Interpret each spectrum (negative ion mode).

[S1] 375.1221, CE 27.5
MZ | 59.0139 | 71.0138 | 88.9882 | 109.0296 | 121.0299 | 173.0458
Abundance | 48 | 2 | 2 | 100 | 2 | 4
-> Small ions: 109.0296 C6H5O2-, 59.0139 C2H3O2-. Formula: undetermined. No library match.

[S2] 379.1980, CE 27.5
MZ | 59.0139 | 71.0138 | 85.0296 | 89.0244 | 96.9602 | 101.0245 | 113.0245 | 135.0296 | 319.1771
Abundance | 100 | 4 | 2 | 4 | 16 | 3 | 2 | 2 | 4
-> Ion C17H31O9-, likely [M-H]- of C17H32O9; structure open. (p = 0.84).
Ranked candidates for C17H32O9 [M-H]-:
0.06 CC(CCCCCCC(O)CC(=O)O)OC1OC(CO)C(O)C(O)C1O (in silico)
0.04 O=C(O)CC(O)CCCCCCCCOC1OC(CO)C(O)C(O)C1O (in silico)
0.90 not listed
Peak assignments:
319.1771 C15H27O7- loss of C2H4O2
89.0244 C3H5O3-
71.0138 C3H3O2-
59.0139 C2H3O2-

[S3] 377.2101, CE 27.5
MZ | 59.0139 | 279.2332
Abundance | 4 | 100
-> Precursor loses H3PO4 to 279.2332. Formula candidates: C18H34O6P- 0.50. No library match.

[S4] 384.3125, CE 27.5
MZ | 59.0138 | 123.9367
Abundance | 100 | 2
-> Best ion formula, uncertain: C22H42NO4-. (p = 0.62).
Peak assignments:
59.0138 C2H3O2-

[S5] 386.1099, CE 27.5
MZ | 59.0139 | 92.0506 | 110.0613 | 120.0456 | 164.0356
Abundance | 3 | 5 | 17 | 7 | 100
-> Formula candidates: C16H20NO10- 0.67; C17H24NO5S2- 0.14. If right, neutral C16H21NO10, [M-H]-. If C16H20NO10-: fragments: 164.0356 C8H6NO3-, 120.0456 C7H6NO-, 110.0613 C6H8NO-, 92.0506 C6H6N-. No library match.

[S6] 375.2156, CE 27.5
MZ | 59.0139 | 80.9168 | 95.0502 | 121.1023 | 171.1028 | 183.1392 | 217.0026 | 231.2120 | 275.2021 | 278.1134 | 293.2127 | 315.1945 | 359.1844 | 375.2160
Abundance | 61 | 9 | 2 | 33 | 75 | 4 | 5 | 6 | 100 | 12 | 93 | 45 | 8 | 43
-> Precursor loses C2H4O2 to 315.1945. Small ions: 171.1028 C9H15O3-, 121.1023 C9H13-, 59.0139 C2H3O2-. Formula: undetermined. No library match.

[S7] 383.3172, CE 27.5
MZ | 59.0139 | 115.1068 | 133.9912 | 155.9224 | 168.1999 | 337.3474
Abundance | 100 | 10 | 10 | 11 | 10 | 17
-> Best ion formula, uncertain: C23H43O4-. (p = 0.86).
Peak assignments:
59.0139 C2H3O2-

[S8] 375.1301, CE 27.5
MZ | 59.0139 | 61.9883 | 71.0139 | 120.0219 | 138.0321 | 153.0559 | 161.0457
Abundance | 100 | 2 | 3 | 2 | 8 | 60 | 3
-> [M+CH3COO]- of C14H20O8; probably vanilloloside, COc1cc(CO)ccc1OC1OC(CO)C(O)C(O)C1O or a near isomer. Class: Organooxygen compounds. (p = 0.87).
Ranked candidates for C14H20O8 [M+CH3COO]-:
0.87 vanilloloside, COc1cc(CO)ccc1OC1OC(CO)C(O)C(O)C1O
0.13 not listed
Peak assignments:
153.0559 C8H9O3-
59.0139 C2H3O2-

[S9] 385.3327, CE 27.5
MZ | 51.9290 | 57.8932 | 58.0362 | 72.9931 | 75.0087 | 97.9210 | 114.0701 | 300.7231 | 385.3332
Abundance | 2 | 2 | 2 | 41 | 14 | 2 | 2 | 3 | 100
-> Best ion formula, uncertain: C23H45O4-. (p = 0.68).
Peak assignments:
385.3332 C23H45O4- (precursor)
75.0087 C2H3O3-
72.9931 C2HO3-

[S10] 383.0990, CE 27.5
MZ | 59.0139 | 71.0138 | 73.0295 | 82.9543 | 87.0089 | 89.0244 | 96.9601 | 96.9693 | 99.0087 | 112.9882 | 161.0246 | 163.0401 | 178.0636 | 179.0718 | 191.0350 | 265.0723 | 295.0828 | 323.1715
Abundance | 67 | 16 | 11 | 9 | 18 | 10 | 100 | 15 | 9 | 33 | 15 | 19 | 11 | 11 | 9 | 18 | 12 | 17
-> Small ions: 99.0087 C4H3O3-, 89.0244 C3H5O3-, 87.0089 C3H3O3-, 73.0295 C3H5O2-, 71.0138 C3H3O2-, 59.0139 C2H3O2-. Formula: undetermined. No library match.

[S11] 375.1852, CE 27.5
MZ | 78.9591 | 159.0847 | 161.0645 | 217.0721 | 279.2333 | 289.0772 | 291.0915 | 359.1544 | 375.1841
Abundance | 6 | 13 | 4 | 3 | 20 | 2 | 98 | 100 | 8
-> Formula candidates: C18H31O6S- 0.11. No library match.

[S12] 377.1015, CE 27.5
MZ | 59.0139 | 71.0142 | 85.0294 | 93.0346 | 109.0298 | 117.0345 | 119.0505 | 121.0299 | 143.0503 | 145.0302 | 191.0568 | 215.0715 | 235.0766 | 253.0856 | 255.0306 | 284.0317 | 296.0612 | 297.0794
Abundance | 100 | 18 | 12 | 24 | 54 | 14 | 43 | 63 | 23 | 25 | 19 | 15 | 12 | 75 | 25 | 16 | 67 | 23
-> Small ions: 109.0298 C6H5O2-, 93.0346 C6H5O-, 85.0294 C4H5O2-, 71.0142 C3H3O2-, 59.0139 C2H3O2-. Formula: undetermined. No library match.

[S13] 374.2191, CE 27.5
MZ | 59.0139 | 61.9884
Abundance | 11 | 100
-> Small ions: 59.0139 C2H3O2-. Formula candidates: C18H32NO7- 0.41. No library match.

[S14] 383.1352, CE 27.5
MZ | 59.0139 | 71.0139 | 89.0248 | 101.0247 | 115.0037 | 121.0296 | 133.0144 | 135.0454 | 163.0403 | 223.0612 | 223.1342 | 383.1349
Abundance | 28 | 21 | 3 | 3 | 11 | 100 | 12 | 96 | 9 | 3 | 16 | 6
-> Formula candidates: C18H23O9- 0.86. If right, neutral C18H24O9, [M-H]-. If C18H23O9-: peaks explained: 223.1342 C13H19O3-, 163.0403 C9H7O3-, 135.0454 C8H7O2-, 133.0144 C4H5O5-, 121.0296 C7H5O2-, 115.0037 C4H3O4-, 71.0139 C3H3O2-, 59.0139 C2H3O2-. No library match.

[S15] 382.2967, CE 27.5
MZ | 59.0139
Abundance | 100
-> Best ion formula, uncertain: C22H40NO4-. (p = 0.81).
Peak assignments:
59.0139 C2H3O2-

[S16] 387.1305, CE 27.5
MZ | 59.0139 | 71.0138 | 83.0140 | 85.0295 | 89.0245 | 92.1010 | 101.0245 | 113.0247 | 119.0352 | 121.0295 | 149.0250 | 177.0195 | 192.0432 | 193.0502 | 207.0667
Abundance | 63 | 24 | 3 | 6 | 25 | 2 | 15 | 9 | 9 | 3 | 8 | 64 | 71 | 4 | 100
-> [M-H]- of C17H24O10; a weak lead is COc1cc(C(=O)CCOC2OC(CO)C(O)C(O)C2O)cc(OC)c1O or something close to it. (p = 0.51).
Ranked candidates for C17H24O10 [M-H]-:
0.20 COc1cc(C(=O)CCOC2OC(CO)C(O)C(O)C2O)cc(OC)c1O
0.80 not listed
Peak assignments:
207.0667 C11H11O4- loss of C6H12O6
193.0502 C10H9O4- loss of C7H14O6
192.0432 C10H8O4-•
177.0195 C9H5O4-
149.0250 C8H5O3-
119.0352 C4H7O4-
113.0247 C5H5O3-
101.0245 C4H5O3-
89.0245 C3H5O3-
85.0295 C4H5O2-
71.0138 C3H3O2-
59.0139 C2H3O2-

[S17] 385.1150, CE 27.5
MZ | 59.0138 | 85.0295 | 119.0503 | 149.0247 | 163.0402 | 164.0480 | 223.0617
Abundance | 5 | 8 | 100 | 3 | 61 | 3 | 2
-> [M+CH3COO]- of C15H18O8; a weak lead is O=C(O)C=Cc1ccccc1OC1OC(CO)C(O)C(O)C1O or something close to it. (p = 0.65).
Ranked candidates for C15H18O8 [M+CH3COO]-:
0.65 O=C(O)C=Cc1ccccc1OC1OC(CO)C(O)C(O)C1O
0.19 O=C(O)C=Cc1ccc(OC2OC(CO)C(O)C(O)C2O)cc1
0.16 not listed
Peak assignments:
163.0402 C9H7O3-
119.0503 C8H7O-
85.0295 C4H5O2-
59.0138 C2H3O2-

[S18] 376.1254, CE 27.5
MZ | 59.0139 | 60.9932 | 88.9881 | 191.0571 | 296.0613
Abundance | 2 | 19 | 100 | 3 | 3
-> Formula candidates: C16H26NO5S2- 0.39. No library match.

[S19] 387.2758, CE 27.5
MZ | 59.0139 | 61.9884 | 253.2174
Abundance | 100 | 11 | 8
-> Best ion formula, uncertain: C21H39O6-. (p = 0.78).
Peak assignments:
253.2174 C16H29O2- loss of C5H10O4
59.0139 C2H3O2-

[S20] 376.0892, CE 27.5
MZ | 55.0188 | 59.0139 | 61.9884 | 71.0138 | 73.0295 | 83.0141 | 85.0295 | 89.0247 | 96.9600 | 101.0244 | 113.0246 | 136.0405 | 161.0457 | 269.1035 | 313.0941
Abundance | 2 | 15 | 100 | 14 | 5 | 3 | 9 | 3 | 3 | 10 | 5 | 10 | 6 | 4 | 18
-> Formula candidates: C14H18NO11- 0.65; C15H22NO6S2- 0.21. If C14H18NO11-: assigned ions: 161.0457 C6H9O5-, 136.0405 C7H6NO2-, 113.0246 C5H5O3-, 101.0244 C4H5O3-, 85.0295 C4H5O2-, 73.0295 C3H5O2-, 71.0138 C3H3O2-, 59.0139 C2H3O2-. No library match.

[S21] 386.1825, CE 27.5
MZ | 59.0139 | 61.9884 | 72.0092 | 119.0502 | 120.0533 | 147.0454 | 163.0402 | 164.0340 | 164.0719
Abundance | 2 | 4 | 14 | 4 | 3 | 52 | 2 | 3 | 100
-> Formula candidates: C18H28NO8- 0.72. If C18H28NO8-: fragment formulas: 164.0719 C9H10NO2-, 147.0454 C9H7O2-, 72.0092 C2H2NO2-. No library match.

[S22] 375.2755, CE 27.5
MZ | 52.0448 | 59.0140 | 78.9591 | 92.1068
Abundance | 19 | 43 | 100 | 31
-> Best ion formula, uncertain: C20H39O6-. Some main peaks are unassigned, so the spectrum may be mixed.

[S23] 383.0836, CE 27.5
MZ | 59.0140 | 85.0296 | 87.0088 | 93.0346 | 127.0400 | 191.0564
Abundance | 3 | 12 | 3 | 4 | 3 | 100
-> Best ion formula, uncertain: C13H19O13-. (p = 0.65).
Peak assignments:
191.0564 C7H11O6- loss of C6H8O7
85.0296 C4H5O2-

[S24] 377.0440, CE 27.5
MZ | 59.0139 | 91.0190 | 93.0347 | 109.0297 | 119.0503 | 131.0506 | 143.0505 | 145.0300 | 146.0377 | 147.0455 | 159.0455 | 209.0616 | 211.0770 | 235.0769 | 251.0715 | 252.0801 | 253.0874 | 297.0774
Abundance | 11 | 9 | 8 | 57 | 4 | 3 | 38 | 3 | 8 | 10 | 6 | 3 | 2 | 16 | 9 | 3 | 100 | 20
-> Best ion formula, uncertain: C18H14ClO7-. (p = 0.65).
Peak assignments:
297.0774 C17H13O5- loss of CHClO2
253.0874 C16H13O3- loss of C2HClO4
251.0715 C16H11O3- loss of C2H3ClO4
235.0769 C16H11O2- loss of C2H3ClO5
159.0455 C10H7O2-
147.0455 C9H7O2-
143.0505 C10H7O-
119.0503 C8H7O-
109.0297 C6H5O2-
93.0347 C6H5O-
59.0139 C2H3O2-

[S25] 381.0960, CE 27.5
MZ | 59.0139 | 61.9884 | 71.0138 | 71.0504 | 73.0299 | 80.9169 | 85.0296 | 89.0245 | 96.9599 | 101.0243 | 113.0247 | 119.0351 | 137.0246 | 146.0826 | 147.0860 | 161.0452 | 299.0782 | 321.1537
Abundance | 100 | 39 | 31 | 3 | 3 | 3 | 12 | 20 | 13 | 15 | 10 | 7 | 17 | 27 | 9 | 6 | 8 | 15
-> Small ions: 146.0826 C6H12NO3-, 119.0351 C4H7O4-, 113.0247 C5H5O3-, 101.0243 C4H5O3-, 89.0245 C3H5O3-, 85.0296 C4H5O2-, 71.0138 C3H3O2-, 59.0139 C2H3O2-. Formula candidates: C13H21N2O9S- 0.12. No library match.

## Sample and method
Species named by the depositors: Prunus persica
Instrument: Q Exactive
Dataset: Reference metabolome of Prunus persica, several tissues, redundant spectra removed
